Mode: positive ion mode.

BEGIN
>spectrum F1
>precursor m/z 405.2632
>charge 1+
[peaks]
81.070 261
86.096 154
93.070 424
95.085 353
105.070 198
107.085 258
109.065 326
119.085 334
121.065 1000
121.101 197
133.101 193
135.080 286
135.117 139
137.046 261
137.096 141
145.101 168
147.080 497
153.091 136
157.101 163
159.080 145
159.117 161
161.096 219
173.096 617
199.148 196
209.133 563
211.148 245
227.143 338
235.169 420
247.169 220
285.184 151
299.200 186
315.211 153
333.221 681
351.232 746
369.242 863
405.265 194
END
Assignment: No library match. Formula: undetermined. Mass differences fit 2 H2O to 369.242, 3 H2O to 351.232. Low-mass fragments fit 159.117 C12H15+, 157.101 C12H13+, 145.101 C11H13+, 135.117 C10H15+, 121.101 C9H13+, 119.085 C9H11+, 107.085 C8H11+, 105.070 C8H9+, 95.085 C7H11+, 93.070 C7H9+, 86.096 C5H12N+, 81.070 C6H9+. Commonly read as 86.096 (leucine or isoleucine immonium), though other structures fit. Observed at 4.7 min.

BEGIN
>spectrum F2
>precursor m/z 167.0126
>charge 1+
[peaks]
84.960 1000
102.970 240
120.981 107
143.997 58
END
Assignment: Reads as inorganic or metal-containing ion. Observed at 4.7 min.

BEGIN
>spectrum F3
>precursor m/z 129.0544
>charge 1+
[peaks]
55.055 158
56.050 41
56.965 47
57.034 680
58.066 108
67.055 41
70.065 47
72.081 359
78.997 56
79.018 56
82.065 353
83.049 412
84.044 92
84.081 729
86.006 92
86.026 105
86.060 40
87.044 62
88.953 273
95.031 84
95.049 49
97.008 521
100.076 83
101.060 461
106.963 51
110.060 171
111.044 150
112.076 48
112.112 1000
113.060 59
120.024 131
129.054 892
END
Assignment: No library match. Formula: undetermined. Mass differences fit H2O to 111.044, CO to 101.060, CH2O2 to 83.049, C2H2O3 to 55.055. Low-mass fragments fit 87.044 C4H7O2+, 84.044 C4H6NO+, 57.034 C3H5O+, 55.055 C4H7+. Observed at 4.7 min.

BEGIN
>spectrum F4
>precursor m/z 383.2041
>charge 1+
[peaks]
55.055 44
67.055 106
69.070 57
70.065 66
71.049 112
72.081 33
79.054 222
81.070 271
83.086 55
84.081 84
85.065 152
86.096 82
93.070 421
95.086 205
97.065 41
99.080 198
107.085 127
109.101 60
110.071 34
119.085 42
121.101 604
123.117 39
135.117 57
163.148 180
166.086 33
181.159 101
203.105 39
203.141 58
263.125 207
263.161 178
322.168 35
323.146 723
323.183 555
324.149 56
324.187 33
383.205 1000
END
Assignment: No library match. Formula: undetermined. Mass differences fit C2H4O2 to 323.183. Low-mass fragments fit 163.148 C12H19+, 135.117 C10H15+, 123.117 C9H15+, 121.101 C9H13+, 119.085 C9H11+, 109.101 C8H13+, 107.085 C8H11+, 97.065 C6H9O+, 95.086 C7H11+, 93.070 C7H9+, 86.096 C5H12N+, 84.081 C5H10N+, 83.086 C6H11+, 81.070 C6H9+, 79.054 C6H7+, 71.049 C4H7O+, 70.065 C4H8N+, 69.070 C5H9+, 67.055 C5H7+, 55.055 C4H7+. Observed at 4.7 min.

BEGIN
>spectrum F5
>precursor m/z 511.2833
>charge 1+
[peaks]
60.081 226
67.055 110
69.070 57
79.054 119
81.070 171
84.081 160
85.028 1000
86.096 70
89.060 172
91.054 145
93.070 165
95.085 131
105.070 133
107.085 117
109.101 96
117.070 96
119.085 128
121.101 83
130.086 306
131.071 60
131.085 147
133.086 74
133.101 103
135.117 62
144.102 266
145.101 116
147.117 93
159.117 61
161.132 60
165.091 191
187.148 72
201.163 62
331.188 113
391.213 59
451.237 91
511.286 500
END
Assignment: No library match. Formula candidates: C26H43N2O6S+ 0.26. Low-mass fragments fit 161.132 C12H17+, 159.117 C12H15+, 147.117 C11H15+, 145.101 C11H13+, 135.117 C10H15+, 131.085 C10H11+, 131.071 C6H11O3+, 121.101 C9H13+, 119.085 C9H11+, 117.070 C9H9+, 109.101 C8H13+, 107.085 C8H11+, 105.070 C8H9+, 95.085 C7H11+, 93.070 C7H9+, 91.054 C7H7+, 89.060 C4H9O2+, 86.096 C5H12N+, 85.028 C4H5O2+, 84.081 C5H10N+, 81.070 C6H9+, 79.054 C6H7+, 69.070 C5H9+, 67.055 C5H7+, 60.081 C3H10N+. Commonly read as 89.060 (polyethylene glycol unit), 85.028 (the acylcarnitine marker), 84.081 (lysine or pipecolate immonium), though other structures fit. Observed at 4.7 min.

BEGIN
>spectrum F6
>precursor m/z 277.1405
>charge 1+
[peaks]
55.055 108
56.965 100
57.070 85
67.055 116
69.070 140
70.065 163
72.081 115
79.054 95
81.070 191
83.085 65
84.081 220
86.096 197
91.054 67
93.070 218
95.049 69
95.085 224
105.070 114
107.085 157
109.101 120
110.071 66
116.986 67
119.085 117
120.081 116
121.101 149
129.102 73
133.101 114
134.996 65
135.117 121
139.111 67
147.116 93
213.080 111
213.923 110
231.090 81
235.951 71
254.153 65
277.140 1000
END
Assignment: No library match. Formula: undetermined. Low-mass fragments fit 147.116 C11H15+, 135.117 C10H15+, 121.101 C9H13+, 120.081 C8H10N+, 119.085 C9H11+, 109.101 C8H13+, 107.085 C8H11+, 105.070 C8H9+, 95.085 C7H11+, 93.070 C7H9+, 91.054 C7H7+, 86.096 C5H12N+, 84.081 C5H10N+, 83.085 C6H11+, 81.070 C6H9+, 79.054 C6H7+, 72.081 C4H10N+, 70.065 C4H8N+, 69.070 C5H9+, 67.055 C5H7+, 57.070 C4H9+, 55.055 C4H7+. Commonly read as 120.081 (phenylalanine immonium), 91.054 (benzyl or tropylium), 86.096 (leucine or isoleucine immonium), though other structures fit. Observed at 4.7 min.

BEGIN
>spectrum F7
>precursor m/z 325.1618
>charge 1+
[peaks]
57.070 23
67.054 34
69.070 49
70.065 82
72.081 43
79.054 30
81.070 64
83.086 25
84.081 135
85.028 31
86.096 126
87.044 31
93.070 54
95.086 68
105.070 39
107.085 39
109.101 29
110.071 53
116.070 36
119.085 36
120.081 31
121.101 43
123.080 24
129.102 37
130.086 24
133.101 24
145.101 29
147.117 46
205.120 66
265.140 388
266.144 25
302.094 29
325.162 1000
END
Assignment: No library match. Formula: undetermined. Mass differences fit C2H4O2 to 265.140. Low-mass fragments fit 147.117 C11H15+, 145.101 C11H13+, 121.101 C9H13+, 120.081 C8H10N+, 119.085 C9H11+, 116.070 C5H10NO2+, 109.101 C8H13+, 107.085 C8H11+, 105.070 C8H9+, 95.086 C7H11+, 93.070 C7H9+, 87.044 C4H7O2+, 86.096 C5H12N+, 85.028 C4H5O2+, 84.081 C5H10N+, 83.086 C6H11+, 81.070 C6H9+, 79.054 C6H7+, 72.081 C4H10N+, 70.065 C4H8N+, 69.070 C5H9+, 67.054 C5H7+, 57.070 C4H9+. Commonly read as 86.096 (leucine or isoleucine immonium), 84.081 (lysine or pipecolate immonium), 70.065 (proline immonium), though other structures fit. Observed at 4.7 min.

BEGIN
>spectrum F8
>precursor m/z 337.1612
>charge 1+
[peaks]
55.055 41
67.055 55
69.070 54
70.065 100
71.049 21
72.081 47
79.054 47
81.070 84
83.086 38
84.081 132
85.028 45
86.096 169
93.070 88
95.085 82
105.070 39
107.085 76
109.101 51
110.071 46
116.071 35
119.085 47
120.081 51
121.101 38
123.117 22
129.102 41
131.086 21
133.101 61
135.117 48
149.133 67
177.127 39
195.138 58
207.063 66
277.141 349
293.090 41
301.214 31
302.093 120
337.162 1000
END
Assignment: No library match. Formula candidates: C14H21N6O4+ 0.11. Mass differences fit C2H4O2 to 277.141. Low-mass fragments fit 149.133 C11H17+, 135.117 C10H15+, 131.086 C10H11+, 129.102 C6H13N2O+, 123.117 C9H15+, 121.101 C9H13+, 120.081 C8H10N+, 119.085 C9H11+, 116.071 C5H10NO2+, 109.101 C8H13+, 107.085 C8H11+, 105.070 C8H9+, 95.085 C7H11+, 93.070 C7H9+, 86.096 C5H12N+, 85.028 C4H5O2+, 84.081 C5H10N+, 83.086 C6H11+, 81.070 C6H9+, 79.054 C6H7+, 72.081 C4H10N+, 71.049 C4H7O+, 70.065 C4H8N+, 69.070 C5H9+, 67.055 C5H7+, 55.055 C4H7+. Commonly read as 86.096 (leucine or isoleucine immonium), 84.081 (lysine or pipecolate immonium), 70.065 (proline immonium), though other structures fit. Observed at 4.7 min.

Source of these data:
Sample origin: Homo sapiens
Instrument: Q Exactive
Study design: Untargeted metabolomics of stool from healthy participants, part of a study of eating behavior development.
Sample metadata: method: C18 RP-UHPLC, Q Exactive, positive mode; material: stool; extract: ethanol-water (9:1); clinical group: healthy
Data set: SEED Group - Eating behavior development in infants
